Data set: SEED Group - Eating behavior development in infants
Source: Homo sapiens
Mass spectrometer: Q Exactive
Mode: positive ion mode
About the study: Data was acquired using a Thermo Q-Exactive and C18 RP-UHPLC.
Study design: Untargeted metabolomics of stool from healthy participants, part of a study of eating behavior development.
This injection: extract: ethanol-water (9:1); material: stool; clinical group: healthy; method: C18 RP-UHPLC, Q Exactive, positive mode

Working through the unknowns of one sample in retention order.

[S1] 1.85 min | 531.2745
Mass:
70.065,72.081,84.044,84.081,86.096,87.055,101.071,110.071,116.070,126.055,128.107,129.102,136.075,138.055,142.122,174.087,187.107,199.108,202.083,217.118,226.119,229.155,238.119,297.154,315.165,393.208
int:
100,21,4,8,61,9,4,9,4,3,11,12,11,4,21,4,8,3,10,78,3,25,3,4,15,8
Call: Best ion formula, uncertain: C22H39N6O9+. This scan alone may not settle the call. Confidence 0.54.
Fragment ions: 393.208 C14H29N6O7+; 229.155 C11H21N2O3+; 217.118 C9H17N2O4+; 202.083 C7H12N3O4+; 187.107 C8H15N2O3+; 174.087 C6H12N3O3+; 142.122 C8H16NO+; 138.055 C7H8NO2+; 136.075 C8H10NO+; 129.102 C6H13N2O+; 128.107 C7H14NO+; 110.071 C5H8N3+; 101.071 C4H9N2O+; 87.055 C3H7N2O+; 86.096 C5H12N+; 84.081 C5H10N+; 72.081 C4H10N+; 70.065 C4H8N+

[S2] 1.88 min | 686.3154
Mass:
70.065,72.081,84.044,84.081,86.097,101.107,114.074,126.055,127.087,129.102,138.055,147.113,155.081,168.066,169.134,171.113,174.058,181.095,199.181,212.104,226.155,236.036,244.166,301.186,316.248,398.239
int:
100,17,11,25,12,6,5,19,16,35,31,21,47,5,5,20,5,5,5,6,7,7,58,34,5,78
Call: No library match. No formula scored well. Small ions: 171.113 C8H15N2O2+, 169.134 C9H17N2O+, 155.081 C7H11N2O2+, 147.113 C6H15N2O2+, 138.055 C7H8NO2+, 129.102 C6H13N2O+, 127.087 C6H11N2O+, 126.055 C6H8NO2+, 101.107 C5H13N2+, 86.097 C5H12N+, 84.081 C5H10N+, 84.044 C4H6NO+, 72.081 C4H10N+, 70.065 C4H8N+. Often a marker: 84.081 (lysine or pipecolate immonium), 70.065 (proline immonium); isomers are possible.

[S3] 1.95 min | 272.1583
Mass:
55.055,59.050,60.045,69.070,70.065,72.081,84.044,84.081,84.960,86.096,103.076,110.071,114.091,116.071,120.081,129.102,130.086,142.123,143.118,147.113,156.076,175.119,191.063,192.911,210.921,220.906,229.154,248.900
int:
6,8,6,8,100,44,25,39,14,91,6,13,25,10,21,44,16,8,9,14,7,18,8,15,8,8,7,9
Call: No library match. No formula scored well. Small ions: 156.076 C6H10N3O2+, 147.113 C6H15N2O2+, 143.118 C7H15N2O+, 142.123 C8H16NO+, 130.086 C6H12NO2+, 129.102 C6H13N2O+, 116.071 C5H10NO2+, 114.091 C6H12NO+, 103.076 C5H11O2+, 86.096 C5H12N+, 84.081 C5H10N+, 72.081 C4H10N+, 70.065 C4H8N+, 69.070 C5H9+, 60.045 C2H6NO+, 59.050 C3H7O+, 55.055 C4H7+. Often a marker: 86.096 (leucine or isoleucine immonium), 84.081 (lysine or pipecolate immonium), 70.065 (proline immonium); isomers are possible.
